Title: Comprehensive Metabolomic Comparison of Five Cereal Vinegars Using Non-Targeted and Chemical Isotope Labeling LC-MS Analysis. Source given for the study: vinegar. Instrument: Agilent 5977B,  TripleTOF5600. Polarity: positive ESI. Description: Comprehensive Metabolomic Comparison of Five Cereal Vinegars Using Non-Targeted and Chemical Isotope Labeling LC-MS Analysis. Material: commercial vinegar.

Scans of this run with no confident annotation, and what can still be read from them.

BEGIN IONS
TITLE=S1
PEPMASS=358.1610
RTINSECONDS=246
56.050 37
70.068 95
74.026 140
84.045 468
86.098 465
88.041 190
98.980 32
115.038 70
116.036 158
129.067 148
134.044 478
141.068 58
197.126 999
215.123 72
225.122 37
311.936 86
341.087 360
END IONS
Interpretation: The ion is C15H24N3O7+. A better scan would help confirm this.

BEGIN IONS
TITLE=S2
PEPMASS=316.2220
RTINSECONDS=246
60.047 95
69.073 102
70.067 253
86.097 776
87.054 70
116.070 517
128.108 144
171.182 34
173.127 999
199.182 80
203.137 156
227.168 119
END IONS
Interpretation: Best ion formula, uncertain: C15H30N3O4+. This spectrum alone may not be enough to confirm it. Some main peaks are unassigned, so the spectrum may be mixed.

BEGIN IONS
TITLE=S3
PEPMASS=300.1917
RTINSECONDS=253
70.067 999
86.096 928 C5H12N+
95.082 37
116.071 783 C5H10NO2+ loss of C9H16N2O2
157.132 794
169.095 33
183.087 69
185.110 52
185.130 182 C9H17N2O2+ loss of C5H9NO2
284.057 64
END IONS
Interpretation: Ion C14H26N3O4+, likely [M+H]+ of C14H25N3O4; structure open. A better scan would help confirm this. Estimated probability 0.79.
Chance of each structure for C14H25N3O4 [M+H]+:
Leu-Ala-Pro, CC(C)CC(N)C(=O)NC(C)C(=O)N1CCCC1C(=O)O 9%
Ile-Ala-Pro, CCC(C)C(N)C(=O)NC(C)C(=O)N1CCCC1C(=O)O 9%
Ala-Ile-Pro, CCC(C)C(NC(=O)C(C)N)C(=O)N1CCCC1C(=O)O 8%
Ala-Leu-Pro, CC(C)CC(NC(=O)C(C)N)C(=O)N1CCCC1C(=O)O 4%
something else 70%

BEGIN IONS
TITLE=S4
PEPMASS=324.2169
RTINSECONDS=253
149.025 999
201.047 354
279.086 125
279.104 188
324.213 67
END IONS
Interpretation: Best ion formula, uncertain: C18H30NO4+.

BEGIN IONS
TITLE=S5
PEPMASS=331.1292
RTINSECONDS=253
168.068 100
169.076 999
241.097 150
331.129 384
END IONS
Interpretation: Candidate ion formulas, none certain: C17H19N2O5+, score 0.58. If right, neutral C17H18N2O5, [M+H]+. If C17H19N2O5+: assigned ions: 241.097 C14H13N2O2+, 169.076 C11H9N2+. Losses from the precursor: C6H10O5 to 169.076.

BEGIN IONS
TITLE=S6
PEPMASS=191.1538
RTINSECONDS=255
67.054 53 C5H7+ loss of C7H12N2
69.059 14
70.943 21
81.061 44
82.067 15
90.906 31
93.056 24
106.063 17
108.074 93
109.071 64
109.082 17
121.073 63
122.082 27
133.078 56
147.081 30
147.091 44 C9H11N2+ loss of C3H8
148.096 49
149.107 365 C9H13N2+ loss of C3H6
150.115 119 C9H14N2+•
189.135 67
191.153 999 precursor
END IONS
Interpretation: Ion C12H19N2+, likely [M+H]+ of C12H18N2; structure open. Estimated probability 0.72.
Chance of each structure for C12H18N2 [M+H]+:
1,6-dimethyl-2,3,4,5-tetrahydro-1,6-benzodiazocine, CN1CCCCN(C)c2ccccc21 11%
something else 89%

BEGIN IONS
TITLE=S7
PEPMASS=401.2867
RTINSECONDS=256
60.057 8
70.067 135
71.056 36
72.081 30 C4H10N+
112.086 57 C5H10N3+
120.080 16
140.078 51
141.103 9
157.114 72
159.072 18
183.150 112 C10H19N2O+
187.071 20 C7H11N2O4+
194.073 20
210.168 62
225.172 235 C11H21N4O+ loss of C7H16N2O3
242.203 61
270.180 12
271.186 148
288.209 256 C17H26N3O+ loss of CH11N3O3
384.264 176
401.287 999 precursor
END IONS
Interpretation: [M+H]+ of C18H36N6O4; a weak lead is Arg-Leu-Ile, CCC(C)C(NC(=O)C(CC(C)C)NC(=O)C(N)CCCN=C(N)N)C(=O)O or something close to it. Estimated probability 0.51.
Chance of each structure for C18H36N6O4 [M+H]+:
Arg-Ile-Ile, CCC(C)C(NC(=O)C(NC(=O)C(N)CCCN=C(N)N)C(C)CC)C(=O)O 28%
Ile-Arg-Ile, CCC(C)C(N)C(=O)NC(CCCN=C(N)N)C(=O)NC(C(=O)O)C(C)CC 17%
Leu-Arg-Ile, CCC(C)C(NC(=O)C(CCCN=C(N)N)NC(=O)C(N)CC(C)C)C(=O)O 13%
Arg-Leu-Ile, CCC(C)C(NC(=O)C(CC(C)C)NC(=O)C(N)CCCN=C(N)N)C(=O)O 4%
something else 38%

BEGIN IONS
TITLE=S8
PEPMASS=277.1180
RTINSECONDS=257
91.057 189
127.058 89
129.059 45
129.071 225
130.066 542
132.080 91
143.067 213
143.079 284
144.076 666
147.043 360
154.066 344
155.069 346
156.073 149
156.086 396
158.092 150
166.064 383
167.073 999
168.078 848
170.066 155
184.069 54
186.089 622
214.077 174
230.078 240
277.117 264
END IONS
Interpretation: Ion C14H17N2O4+, likely [M+H]+ of C14H16N2O4; structure open.

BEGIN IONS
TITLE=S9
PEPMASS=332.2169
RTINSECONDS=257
143.062 38
168.067 66
169.074 687 C8H11NO3+•
170.078 999 C3H12N3O5+ loss of C12H18
199.137 54
241.099 76
242.099 251
272.122 49
END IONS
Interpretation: Best ion formula, uncertain: C15H30N3O5+. A better scan would help confirm this. Estimated probability 0.70.
Chance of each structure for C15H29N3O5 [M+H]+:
Thr-Leu-Val, CC(C)CC(NC(=O)C(N)C(C)O)C(=O)NC(C(=O)O)C(C)C 10%
Thr-Ile-Val, CCC(C)C(NC(=O)C(N)C(C)O)C(=O)NC(C(=O)O)C(C)C 7%
something else 83%

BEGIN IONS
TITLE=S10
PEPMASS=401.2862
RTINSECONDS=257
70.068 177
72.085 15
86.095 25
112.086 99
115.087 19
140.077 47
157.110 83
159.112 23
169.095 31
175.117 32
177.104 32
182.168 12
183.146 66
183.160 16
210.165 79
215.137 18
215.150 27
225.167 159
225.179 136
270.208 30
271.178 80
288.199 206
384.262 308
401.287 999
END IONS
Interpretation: The ion is C18H37N6O4+. A better scan would help confirm this.

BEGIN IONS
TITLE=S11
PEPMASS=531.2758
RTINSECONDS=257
72.079 43
84.047 46
86.095 327
147.077 305 C5H11N2O3+
147.087 122 C4H11N4O2+
187.078 241
187.105 999
204.089 216 C9H10N5O+
204.100 72
215.107 74 C14H15O2+
317.166 628 C9H25N4O8+
317.198 90
328.182 274 C10H26N5O7+
385.205 593 C12H29N6O8+ loss of C10H10O
END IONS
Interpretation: Best ion formula, uncertain: C22H39N6O9+. This spectrum alone may not be enough to confirm it. Estimated probability 0.65.

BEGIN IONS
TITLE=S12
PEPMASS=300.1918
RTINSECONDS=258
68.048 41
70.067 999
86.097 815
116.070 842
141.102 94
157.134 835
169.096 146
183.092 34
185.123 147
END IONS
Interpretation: The ion is C14H26N3O4+. A better scan would help confirm this.

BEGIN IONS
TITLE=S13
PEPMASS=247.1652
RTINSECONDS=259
57.061 36
60.047 167
69.072 280
77.041 37
86.097 999 C5H12N+ loss of C6H11NO4
88.044 56
98.973 48
116.076 52
116.987 52
117.061 52
118.922 39
126.050 54
127.056 41
128.062 320 C10H8+•
129.070 150 C10H9+ loss of CH14N2O4
130.068 82
134.078 380
142.061 57
144.080 101
146.059 58
154.068 119
156.079 374
160.073 114
170.060 71
188.075 49
END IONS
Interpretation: Ion C11H23N2O4+, likely [M+H]+ of C11H22N2O4; structure open. Class: Carboxylic acids and derivatives. Estimated probability 0.88.

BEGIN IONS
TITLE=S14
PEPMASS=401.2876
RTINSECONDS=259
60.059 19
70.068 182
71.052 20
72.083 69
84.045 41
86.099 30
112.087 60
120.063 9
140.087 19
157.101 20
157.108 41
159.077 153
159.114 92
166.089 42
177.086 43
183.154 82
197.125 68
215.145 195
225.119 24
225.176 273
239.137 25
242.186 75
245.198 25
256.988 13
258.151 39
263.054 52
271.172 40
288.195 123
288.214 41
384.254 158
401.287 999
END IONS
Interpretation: The ion is C18H37N6O4+. A better scan would help confirm this.

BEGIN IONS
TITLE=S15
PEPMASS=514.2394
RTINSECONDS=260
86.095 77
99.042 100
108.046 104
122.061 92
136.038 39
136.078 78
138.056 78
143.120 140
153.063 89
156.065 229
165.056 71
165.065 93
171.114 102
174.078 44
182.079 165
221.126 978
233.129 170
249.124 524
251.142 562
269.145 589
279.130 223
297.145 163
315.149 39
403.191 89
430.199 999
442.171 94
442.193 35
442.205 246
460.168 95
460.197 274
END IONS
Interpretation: Small ions: 138.056 C7H8NO2+, 122.061 C7H8NO+.

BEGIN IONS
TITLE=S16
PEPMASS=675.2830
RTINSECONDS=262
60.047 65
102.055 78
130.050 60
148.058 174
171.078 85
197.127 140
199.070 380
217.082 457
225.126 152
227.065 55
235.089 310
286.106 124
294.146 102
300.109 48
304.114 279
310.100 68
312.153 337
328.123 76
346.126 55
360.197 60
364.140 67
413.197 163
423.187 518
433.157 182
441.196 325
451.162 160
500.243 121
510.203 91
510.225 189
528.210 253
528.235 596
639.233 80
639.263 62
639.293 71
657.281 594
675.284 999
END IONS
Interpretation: Losses from the precursor: 2 H2O to 639.263. Small ions: 130.050 C5H8NO3+, 102.055 C4H8NO2+.
